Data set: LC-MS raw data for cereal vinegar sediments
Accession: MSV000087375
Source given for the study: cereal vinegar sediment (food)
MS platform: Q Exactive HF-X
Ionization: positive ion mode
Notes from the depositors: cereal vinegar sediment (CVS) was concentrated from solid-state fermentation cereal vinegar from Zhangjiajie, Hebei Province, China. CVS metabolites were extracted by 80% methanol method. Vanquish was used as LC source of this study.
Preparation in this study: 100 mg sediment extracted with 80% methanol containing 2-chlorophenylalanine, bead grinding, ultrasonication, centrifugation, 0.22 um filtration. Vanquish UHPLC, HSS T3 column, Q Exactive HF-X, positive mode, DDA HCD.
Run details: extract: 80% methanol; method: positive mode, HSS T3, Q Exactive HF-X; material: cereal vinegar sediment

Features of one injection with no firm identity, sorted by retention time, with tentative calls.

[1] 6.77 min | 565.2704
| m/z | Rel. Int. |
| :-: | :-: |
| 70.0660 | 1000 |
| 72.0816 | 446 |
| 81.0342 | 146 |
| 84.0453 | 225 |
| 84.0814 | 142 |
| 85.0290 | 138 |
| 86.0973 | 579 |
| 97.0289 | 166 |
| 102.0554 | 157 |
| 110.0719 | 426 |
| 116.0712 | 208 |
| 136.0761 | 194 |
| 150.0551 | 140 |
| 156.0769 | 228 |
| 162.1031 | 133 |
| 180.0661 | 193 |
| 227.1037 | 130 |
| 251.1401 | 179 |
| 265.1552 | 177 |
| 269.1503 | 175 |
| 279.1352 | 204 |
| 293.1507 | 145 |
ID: Small ions: 162.1031 C9H12N3+, 136.0761 C8H10NO+, 116.0712 C5H10NO2+, 110.0719 C5H8N3+, 102.0554 C4H8NO2+, 97.0289 C5H5O2+, 86.0973 C5H12N+, 85.0290 C4H5O2+, 84.0814 C5H10N+, 84.0453 C4H6NO+, 81.0342 C5H5O+, 72.0816 C4H10N+, 70.0660 C4H8N+. Possible markers: 136.0761 (tyrosine immonium), 110.0719 (histidine immonium), 86.0973 (leucine or isoleucine immonium).

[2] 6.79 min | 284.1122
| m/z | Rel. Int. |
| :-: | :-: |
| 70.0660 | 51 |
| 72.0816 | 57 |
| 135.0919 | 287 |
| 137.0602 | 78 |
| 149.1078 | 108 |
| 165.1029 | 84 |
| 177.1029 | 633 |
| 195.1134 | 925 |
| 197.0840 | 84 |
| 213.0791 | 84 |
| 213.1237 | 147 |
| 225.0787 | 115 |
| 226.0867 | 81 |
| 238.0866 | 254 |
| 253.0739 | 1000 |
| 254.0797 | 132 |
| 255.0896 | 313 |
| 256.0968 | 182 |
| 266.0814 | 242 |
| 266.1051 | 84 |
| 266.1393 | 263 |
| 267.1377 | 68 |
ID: Small ions: 165.1029 C9H13N2O+, 149.1078 C9H13N2+, 135.0919 C8H11N2+, 72.0816 C4H10N+, 70.0660 C4H8N+.

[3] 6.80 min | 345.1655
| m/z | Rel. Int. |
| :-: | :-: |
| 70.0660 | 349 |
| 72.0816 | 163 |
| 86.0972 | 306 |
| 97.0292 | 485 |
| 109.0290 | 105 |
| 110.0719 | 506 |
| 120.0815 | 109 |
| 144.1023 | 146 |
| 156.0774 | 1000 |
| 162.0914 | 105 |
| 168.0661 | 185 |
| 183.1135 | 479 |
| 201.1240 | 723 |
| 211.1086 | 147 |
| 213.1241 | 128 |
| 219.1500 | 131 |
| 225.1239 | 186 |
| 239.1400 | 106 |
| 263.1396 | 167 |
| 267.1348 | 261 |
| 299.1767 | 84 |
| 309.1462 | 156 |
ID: Ion formula probably C15H25N2O7+. A better scan would help confirm this. Estimated probability 0.80.
Assigned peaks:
  70.0660 C4H8N+
  72.0816 C4H10N+
  86.0972 C5H12N+
  97.0292 C5H5O2+
  109.0290 C6H5O2+
  120.0815 C8H10N+
  144.1023 C7H14NO2+
  162.0914 C10H12NO+ loss of C5H13NO6
  168.0661 C8H10NO3+ loss of C7H15NO4
  183.1135 C9H15N2O2+ loss of C6H10O5
  201.1240 C9H17N2O3+ loss of C6H8O4
  211.1086 C10H15N2O3+ loss of C5H10O4
  213.1241 C10H17N2O3+ loss of C5H8O4
  219.1500 C13H19N2O+ loss of C2H6O6
  225.1239 C11H17N2O3+ loss of C4H8O4
  239.1400 C12H19N2O3+ loss of C3H6O4
  263.1396 C14H19N2O3+ loss of CH6O4
  267.1348 C13H19N2O4+ loss of C2H6O3
  309.1462 C15H21N2O5+ loss of 2 H2O

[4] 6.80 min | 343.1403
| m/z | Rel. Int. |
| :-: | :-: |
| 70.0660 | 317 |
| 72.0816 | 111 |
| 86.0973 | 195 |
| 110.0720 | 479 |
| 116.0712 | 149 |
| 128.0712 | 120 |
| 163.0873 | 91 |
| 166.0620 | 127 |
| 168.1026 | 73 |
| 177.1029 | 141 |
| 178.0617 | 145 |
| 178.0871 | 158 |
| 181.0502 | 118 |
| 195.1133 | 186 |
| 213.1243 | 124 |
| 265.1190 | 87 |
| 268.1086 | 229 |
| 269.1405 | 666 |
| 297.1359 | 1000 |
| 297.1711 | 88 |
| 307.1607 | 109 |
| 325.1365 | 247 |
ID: Losses from the precursor: CH2O2 to 297.1359, C2H2O3 to 269.1405, C2H5NO2 to 268.1086. Ranked ion formulas (unconfirmed): C17H19N4O4+, score 0.71. The first would be C17H18N4O4 as [M+H]+. If C17H19N4O4+: assigned ions: 297.1359 C16H17N4O2+, 269.1405 C15H17N4O+, 268.1086 C15H14N3O2+, 265.1190 C13H17N2O4+, 195.1133 C10H15N2O2+, 181.0502 C9H9O4+, 178.0871 C10H12NO2+, 178.0617 C8H8N3O2+, 177.1029 C10H13N2O+, 168.1026 C9H14NO2+, 166.0620 C7H8N3O2+, 163.0873 C9H11N2O+, 128.0712 C6H10NO2+, 116.0712 C5H10NO2+, 110.0720 C5H8N3+, 86.0973 C5H12N+, 72.0816 C4H10N+, 70.0660 C4H8N+.

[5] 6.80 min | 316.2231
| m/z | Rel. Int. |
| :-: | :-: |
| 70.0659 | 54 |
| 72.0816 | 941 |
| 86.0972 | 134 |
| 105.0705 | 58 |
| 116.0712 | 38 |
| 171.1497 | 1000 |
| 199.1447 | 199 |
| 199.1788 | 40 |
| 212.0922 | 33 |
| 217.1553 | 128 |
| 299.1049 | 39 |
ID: Likely CC(C)C(N)C(=O)NC(C(=O)NC(C(=O)O)C(C)C)C(C)C or a close isomer (C15H29N3O4, [M+H]+). Class: Polypeptides. Estimated probability 0.71.
Assigned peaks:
  70.0659 C4H8N+
  72.0816 C4H10N+
  86.0972 C5H12N+
  105.0705 C8H9+
  171.1497 C9H19N2O+ loss of C6H11NO3
  199.1447 C10H19N2O2+ loss of C5H11NO2
  217.1553 C10H21N2O3+ loss of C5H9NO
Possible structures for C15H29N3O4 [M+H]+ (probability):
  CC(C)C(N)C(=O)NC(C(=O)NC(C(=O)O)C(C)C)C(C)C (71%)
  none of these (29%)

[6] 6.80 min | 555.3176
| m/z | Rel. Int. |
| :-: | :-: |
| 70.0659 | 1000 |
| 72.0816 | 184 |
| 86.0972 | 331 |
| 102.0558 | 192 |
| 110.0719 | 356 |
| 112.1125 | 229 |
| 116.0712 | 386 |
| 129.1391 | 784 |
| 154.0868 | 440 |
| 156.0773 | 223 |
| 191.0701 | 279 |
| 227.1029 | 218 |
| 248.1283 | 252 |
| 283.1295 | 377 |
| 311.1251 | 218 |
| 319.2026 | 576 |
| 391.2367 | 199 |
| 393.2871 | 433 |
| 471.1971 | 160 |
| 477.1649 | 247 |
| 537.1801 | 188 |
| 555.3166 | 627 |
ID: Small ions: 156.0773 C6H10N3O2+, 154.0868 C8H12NO2+, 129.1391 C7H17N2+, 116.0712 C5H10NO2+, 112.1125 C7H14N+, 110.0719 C5H8N3+, 102.0558 C4H8NO2+, 86.0972 C5H12N+, 72.0816 C4H10N+, 70.0659 C4H8N+. Possible markers: 110.0719 (histidine immonium), 86.0972 (leucine or isoleucine immonium), 70.0659 (proline immonium). Ranked ion formulas (unconfirmed): C30H43N4O6+, score 0.12.

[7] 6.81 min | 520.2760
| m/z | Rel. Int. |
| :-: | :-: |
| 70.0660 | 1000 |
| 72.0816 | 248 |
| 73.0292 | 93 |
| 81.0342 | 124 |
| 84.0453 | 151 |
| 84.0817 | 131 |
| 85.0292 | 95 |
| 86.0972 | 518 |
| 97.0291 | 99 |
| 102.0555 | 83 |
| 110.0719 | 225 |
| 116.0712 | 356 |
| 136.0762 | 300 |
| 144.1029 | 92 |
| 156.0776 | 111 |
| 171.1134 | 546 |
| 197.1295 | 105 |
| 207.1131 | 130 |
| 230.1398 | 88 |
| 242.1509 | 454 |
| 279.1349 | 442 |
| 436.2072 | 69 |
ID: Ion formula probably C25H38N5O7+. Estimated probability 0.72.
Assigned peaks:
  70.0660 C4H8N+
  72.0816 C4H10N+
  73.0292 C3H5O2+
  81.0342 C5H5O+
  84.0453 C4H6NO+
  84.0817 C5H10N+
  85.0292 C4H5O2+
  86.0972 C5H12N+
  97.0291 C5H5O2+
  102.0555 C4H8NO2+
  110.0719 C5H8N3+
  116.0712 C5H10NO2+
  136.0762 C8H10NO+
  144.1029 C7H14NO2+
  156.0776 C6H10N3O2+
  171.1134 C8H15N2O2+
  197.1295 C10H17N2O2+
  207.1131 C11H15N2O2+
  230.1398 C11H20NO4+
  242.1509 C11H20N3O3+
  279.1349 C14H19N2O4+

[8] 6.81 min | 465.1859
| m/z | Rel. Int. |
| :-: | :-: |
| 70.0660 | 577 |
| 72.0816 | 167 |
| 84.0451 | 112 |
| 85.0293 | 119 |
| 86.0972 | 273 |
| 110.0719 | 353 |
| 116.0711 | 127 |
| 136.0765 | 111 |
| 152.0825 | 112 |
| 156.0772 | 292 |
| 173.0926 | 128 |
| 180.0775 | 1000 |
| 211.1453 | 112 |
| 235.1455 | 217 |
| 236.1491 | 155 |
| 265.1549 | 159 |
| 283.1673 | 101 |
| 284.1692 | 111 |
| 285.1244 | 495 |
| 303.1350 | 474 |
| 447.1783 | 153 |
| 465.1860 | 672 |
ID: Losses from the precursor: H2O to 447.1783, C6H10O5 to 303.1350, C6H12O6 to 285.1244. Small ions: 173.0926 C7H13N2O3+, 156.0772 C6H10N3O2+, 152.0825 C7H10N3O+, 136.0765 C8H10NO+, 116.0711 C5H10NO2+, 110.0719 C5H8N3+, 86.0972 C5H12N+, 85.0293 C4H5O2+, 84.0451 C4H6NO+, 72.0816 C4H10N+, 70.0660 C4H8N+. Possible markers: 110.0719 (histidine immonium), 86.0972 (leucine or isoleucine immonium), 70.0660 (proline immonium).

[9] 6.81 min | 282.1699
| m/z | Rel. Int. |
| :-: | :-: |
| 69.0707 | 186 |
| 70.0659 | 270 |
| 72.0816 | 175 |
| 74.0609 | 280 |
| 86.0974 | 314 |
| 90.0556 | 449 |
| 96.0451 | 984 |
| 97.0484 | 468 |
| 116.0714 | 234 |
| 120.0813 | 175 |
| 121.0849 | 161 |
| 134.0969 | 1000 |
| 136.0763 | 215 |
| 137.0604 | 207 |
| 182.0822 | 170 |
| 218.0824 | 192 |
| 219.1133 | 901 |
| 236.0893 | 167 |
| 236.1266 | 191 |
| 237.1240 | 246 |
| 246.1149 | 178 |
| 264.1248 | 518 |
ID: C15H24NO4+; most likely C15H23NO4 as [M+H]+. No structure assigned. Estimated probability 0.85.
Assigned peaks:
  69.0707 C5H9+
  70.0659 C4H8N+
  72.0816 C4H10N+
  74.0609 C3H8NO+
  86.0974 C5H12N+ loss of C10H12O4
  90.0556 C3H8NO2+ loss of C12H16O2
  96.0451 C5H6NO+ loss of C10H18O3
  116.0714 C5H10NO2+ loss of C10H14O2
  120.0813 C8H10N+ loss of C7H14O4
  134.0969 C9H12N+ loss of C6H12O4
  136.0763 C8H10NO+ loss of C7H14O3
  137.0604 C8H9O2+ loss of C7H15NO2
  182.0822 C9H12NO3+ loss of C6H12O

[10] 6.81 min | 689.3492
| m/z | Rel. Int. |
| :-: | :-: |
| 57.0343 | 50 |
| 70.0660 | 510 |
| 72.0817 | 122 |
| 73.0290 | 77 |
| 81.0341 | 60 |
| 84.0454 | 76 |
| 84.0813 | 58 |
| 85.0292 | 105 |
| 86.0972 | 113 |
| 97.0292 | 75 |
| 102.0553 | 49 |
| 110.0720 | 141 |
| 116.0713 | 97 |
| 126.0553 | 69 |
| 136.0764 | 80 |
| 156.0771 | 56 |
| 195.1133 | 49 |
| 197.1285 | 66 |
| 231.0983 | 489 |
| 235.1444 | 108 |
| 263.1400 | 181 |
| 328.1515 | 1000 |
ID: Small ions: 156.0771 C6H10N3O2+, 136.0764 C8H10NO+, 126.0553 C6H8NO2+, 116.0713 C5H10NO2+, 110.0720 C5H8N3+, 97.0292 C5H5O2+, 86.0972 C5H12N+, 85.0292 C4H5O2+, 84.0813 C5H10N+, 81.0341 C5H5O+, 73.0290 C3H5O2+, 72.0817 C4H10N+, 57.0343 C3H5O+.

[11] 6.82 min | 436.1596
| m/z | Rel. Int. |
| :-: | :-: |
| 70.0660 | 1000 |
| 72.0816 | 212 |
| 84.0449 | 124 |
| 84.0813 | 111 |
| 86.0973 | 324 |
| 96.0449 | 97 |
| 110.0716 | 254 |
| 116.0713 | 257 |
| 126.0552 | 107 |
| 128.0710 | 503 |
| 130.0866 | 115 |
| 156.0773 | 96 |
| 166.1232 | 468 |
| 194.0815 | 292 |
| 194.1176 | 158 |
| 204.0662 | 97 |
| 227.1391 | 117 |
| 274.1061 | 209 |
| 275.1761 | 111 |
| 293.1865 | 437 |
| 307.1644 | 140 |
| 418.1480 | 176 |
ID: Small ions: 166.1232 C10H16NO+, 156.0773 C6H10N3O2+, 130.0866 C6H12NO2+, 128.0710 C6H10NO2+, 126.0552 C6H8NO2+, 116.0713 C5H10NO2+, 110.0716 C5H8N3+, 96.0449 C5H6NO+, 86.0973 C5H12N+, 84.0813 C5H10N+, 84.0449 C4H6NO+, 72.0816 C4H10N+, 70.0660 C4H8N+. Possible markers: 110.0716 (histidine immonium), 86.0973 (leucine or isoleucine immonium), 70.0660 (proline immonium).

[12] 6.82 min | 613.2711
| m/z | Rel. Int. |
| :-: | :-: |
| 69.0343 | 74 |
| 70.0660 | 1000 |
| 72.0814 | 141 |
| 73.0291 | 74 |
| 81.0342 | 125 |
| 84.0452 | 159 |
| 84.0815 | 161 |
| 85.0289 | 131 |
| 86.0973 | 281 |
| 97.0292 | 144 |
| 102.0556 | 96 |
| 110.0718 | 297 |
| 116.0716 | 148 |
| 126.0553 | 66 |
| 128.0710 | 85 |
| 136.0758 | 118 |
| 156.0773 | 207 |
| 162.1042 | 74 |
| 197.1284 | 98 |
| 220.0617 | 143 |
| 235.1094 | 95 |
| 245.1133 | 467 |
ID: Small ions: 156.0773 C6H10N3O2+, 128.0710 C6H10NO2+, 126.0553 C6H8NO2+, 116.0716 C5H10NO2+, 110.0718 C5H8N3+, 102.0556 C4H8NO2+, 97.0292 C5H5O2+, 86.0973 C5H12N+, 85.0289 C4H5O2+, 84.0815 C5H10N+, 84.0452 C4H6NO+, 81.0342 C5H5O+, 73.0291 C3H5O2+, 72.0814 C4H10N+, 70.0660 C4H8N+, 69.0343 C4H5O+. Possible markers: 110.0718 (histidine immonium), 86.0973 (leucine or isoleucine immonium), 84.0815 (lysine or pipecolate immonium).

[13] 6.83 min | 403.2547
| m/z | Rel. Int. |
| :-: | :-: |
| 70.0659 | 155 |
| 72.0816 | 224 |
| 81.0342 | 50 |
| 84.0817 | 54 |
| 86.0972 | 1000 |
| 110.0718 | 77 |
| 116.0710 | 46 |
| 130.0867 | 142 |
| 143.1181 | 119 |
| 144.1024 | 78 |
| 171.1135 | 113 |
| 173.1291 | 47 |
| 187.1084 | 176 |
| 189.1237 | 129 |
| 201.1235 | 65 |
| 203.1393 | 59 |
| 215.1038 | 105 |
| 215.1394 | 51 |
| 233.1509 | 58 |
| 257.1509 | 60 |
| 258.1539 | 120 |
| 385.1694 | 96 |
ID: Small ions: 171.1135 C8H15N2O2+, 144.1024 C7H14NO2+, 143.1181 C7H15N2O+, 130.0867 C6H12NO2+, 110.0718 C5H8N3+, 86.0972 C5H12N+, 72.0816 C4H10N+, 70.0659 C4H8N+. Possible markers: 86.0972 (leucine or isoleucine immonium), 70.0659 (proline immonium). Ranked ion formulas (unconfirmed): C18H35N4O6+, score 0.44.

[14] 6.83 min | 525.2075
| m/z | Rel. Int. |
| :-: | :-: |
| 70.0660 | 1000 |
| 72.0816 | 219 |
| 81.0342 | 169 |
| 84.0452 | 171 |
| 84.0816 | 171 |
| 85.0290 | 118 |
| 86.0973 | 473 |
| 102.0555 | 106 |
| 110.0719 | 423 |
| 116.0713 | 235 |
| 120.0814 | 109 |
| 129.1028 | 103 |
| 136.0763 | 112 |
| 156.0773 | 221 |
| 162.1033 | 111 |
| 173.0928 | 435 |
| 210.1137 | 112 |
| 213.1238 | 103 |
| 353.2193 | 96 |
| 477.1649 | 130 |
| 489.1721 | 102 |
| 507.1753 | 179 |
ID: Small ions: 173.0928 C7H13N2O3+, 162.1033 C9H12N3+, 156.0773 C6H10N3O2+, 136.0763 C8H10NO+, 129.1028 C6H13N2O+, 120.0814 C8H10N+, 116.0713 C5H10NO2+, 110.0719 C5H8N3+, 102.0555 C4H8NO2+, 86.0973 C5H12N+, 85.0290 C4H5O2+, 84.0816 C5H10N+, 84.0452 C4H6NO+, 81.0342 C5H5O+, 72.0816 C4H10N+, 70.0660 C4H8N+. Possible markers: 110.0719 (histidine immonium), 86.0973 (leucine or isoleucine immonium), 84.0816 (lysine or pipecolate immonium).

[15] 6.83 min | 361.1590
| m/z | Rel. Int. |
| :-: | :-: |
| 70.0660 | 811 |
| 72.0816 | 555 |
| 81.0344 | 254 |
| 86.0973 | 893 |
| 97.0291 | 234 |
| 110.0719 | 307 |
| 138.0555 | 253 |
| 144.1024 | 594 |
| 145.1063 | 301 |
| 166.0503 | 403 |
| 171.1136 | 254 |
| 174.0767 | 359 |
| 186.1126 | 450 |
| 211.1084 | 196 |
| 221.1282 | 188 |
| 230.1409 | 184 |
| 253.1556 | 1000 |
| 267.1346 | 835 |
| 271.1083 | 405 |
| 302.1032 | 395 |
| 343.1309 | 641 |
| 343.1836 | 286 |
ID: Small ions: 171.1136 C8H15N2O2+, 144.1024 C7H14NO2+, 138.0555 C7H8NO2+, 110.0719 C5H8N3+, 97.0291 C5H5O2+, 86.0973 C5H12N+, 81.0344 C5H5O+, 72.0816 C4H10N+, 70.0660 C4H8N+. Possible markers: 110.0719 (histidine immonium), 86.0973 (leucine or isoleucine immonium), 70.0660 (proline immonium).

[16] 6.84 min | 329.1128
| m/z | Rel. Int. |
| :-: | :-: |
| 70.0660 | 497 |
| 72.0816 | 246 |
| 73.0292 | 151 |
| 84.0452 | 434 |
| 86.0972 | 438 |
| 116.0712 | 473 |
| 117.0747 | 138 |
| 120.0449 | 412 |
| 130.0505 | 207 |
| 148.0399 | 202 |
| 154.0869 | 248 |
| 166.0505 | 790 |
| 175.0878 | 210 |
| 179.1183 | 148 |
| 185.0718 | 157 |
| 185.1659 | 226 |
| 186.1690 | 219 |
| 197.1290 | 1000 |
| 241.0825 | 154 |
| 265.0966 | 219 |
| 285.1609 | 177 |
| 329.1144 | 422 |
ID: Small ions: 154.0869 C8H12NO2+, 130.0505 C5H8NO3+, 116.0712 C5H10NO2+, 86.0972 C5H12N+, 84.0452 C4H6NO+, 73.0292 C3H5O2+, 72.0816 C4H10N+, 70.0660 C4H8N+. Possible markers: 86.0972 (leucine or isoleucine immonium), 84.0452 (glutamate or glutamine fragment), 70.0660 (proline immonium).

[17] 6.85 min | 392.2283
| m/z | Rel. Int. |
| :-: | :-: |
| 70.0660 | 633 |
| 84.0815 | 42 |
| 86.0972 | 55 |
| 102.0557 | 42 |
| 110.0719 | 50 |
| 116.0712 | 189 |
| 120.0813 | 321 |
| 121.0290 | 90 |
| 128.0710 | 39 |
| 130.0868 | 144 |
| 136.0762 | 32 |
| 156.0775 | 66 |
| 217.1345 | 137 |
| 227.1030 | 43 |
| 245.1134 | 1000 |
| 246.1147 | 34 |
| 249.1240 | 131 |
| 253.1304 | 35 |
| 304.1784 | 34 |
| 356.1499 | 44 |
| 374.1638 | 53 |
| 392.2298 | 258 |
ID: Small ions: 156.0775 C6H10N3O2+, 130.0868 C6H12NO2+, 120.0813 C8H10N+, 116.0712 C5H10NO2+, 110.0719 C5H8N3+, 86.0972 C5H12N+, 70.0660 C4H8N+. Possible markers: 120.0813 (phenylalanine immonium), 70.0660 (proline immonium).

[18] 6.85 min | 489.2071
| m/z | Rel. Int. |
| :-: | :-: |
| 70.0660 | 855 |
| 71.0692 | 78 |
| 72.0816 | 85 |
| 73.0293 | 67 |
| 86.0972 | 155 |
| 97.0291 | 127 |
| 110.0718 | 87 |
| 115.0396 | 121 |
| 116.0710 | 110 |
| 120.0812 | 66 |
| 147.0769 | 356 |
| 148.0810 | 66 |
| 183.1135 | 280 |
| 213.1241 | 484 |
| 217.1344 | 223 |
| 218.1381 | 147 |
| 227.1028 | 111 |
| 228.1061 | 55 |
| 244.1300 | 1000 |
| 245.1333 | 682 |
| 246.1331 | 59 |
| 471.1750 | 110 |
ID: Small ions: 147.0769 C5H11N2O3+, 120.0812 C8H10N+, 116.0710 C5H10NO2+, 115.0396 C5H7O3+, 110.0718 C5H8N3+, 97.0291 C5H5O2+, 86.0972 C5H12N+, 72.0816 C4H10N+, 70.0660 C4H8N+. Possible markers: 86.0972 (leucine or isoleucine immonium), 70.0660 (proline immonium).

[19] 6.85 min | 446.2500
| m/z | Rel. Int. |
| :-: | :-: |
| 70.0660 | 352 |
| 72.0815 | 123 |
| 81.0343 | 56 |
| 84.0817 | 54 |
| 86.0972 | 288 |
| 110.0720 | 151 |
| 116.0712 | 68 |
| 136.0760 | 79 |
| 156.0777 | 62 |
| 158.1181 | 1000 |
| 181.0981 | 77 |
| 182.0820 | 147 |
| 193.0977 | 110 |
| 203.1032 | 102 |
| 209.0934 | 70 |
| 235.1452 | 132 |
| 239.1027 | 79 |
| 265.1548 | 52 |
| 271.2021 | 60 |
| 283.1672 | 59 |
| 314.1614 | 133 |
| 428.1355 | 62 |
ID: Small ions: 158.1181 C8H16NO2+, 156.0777 C6H10N3O2+, 136.0760 C8H10NO+, 116.0712 C5H10NO2+, 110.0720 C5H8N3+, 86.0972 C5H12N+, 84.0817 C5H10N+, 81.0343 C5H5O+, 72.0815 C4H10N+, 70.0660 C4H8N+. Possible markers: 110.0720 (histidine immonium), 86.0972 (leucine or isoleucine immonium), 70.0660 (proline immonium). Ranked ion formulas (unconfirmed): C20H36N3O8+, score 0.18.

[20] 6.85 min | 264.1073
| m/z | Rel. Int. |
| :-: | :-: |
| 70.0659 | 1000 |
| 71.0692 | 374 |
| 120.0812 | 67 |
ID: Small ions: 120.0812 C8H10N+, 70.0659 C4H8N+. Possible markers: 70.0659 (proline immonium).

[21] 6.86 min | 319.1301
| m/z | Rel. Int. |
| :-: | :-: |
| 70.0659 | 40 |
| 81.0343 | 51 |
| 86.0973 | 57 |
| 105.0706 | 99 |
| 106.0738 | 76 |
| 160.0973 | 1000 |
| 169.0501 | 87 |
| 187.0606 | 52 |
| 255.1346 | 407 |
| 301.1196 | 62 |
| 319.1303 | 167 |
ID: Small ions: 160.0973 C7H14NO3+, 105.0706 C8H9+, 86.0973 C5H12N+, 81.0343 C5H5O+.

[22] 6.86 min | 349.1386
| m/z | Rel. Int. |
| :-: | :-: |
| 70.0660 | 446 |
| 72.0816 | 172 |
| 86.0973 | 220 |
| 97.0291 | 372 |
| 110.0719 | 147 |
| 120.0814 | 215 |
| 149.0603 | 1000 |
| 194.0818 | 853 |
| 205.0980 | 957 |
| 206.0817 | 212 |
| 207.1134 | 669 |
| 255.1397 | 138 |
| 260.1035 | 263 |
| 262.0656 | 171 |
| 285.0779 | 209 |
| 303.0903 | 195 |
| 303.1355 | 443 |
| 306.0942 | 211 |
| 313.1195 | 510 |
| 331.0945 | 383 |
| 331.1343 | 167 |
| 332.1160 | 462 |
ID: C17H21N2O6+; most likely C17H20N2O6 as [M+H]+. No structure assigned. Estimated probability 0.82.
Assigned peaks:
  70.0660 C4H8N+
  72.0816 C4H10N+
  86.0973 C5H12N+
  97.0291 C5H5O2+
  120.0814 C8H10N+
  149.0603 C9H9O2+
  194.0818 C10H12NO3+ loss of C7H9NO3
  205.0980 C11H13N2O2+ loss of C6H8O4
  206.0817 C11H12NO3+ loss of C6H9NO3
  207.1134 C11H15N2O2+ loss of C6H6O4
  285.0779 C16H13O5+ loss of CH8N2O
  303.1355 C16H19N2O4+ loss of CH2O2
  313.1195 C17H17N2O4+ loss of 2 H2O
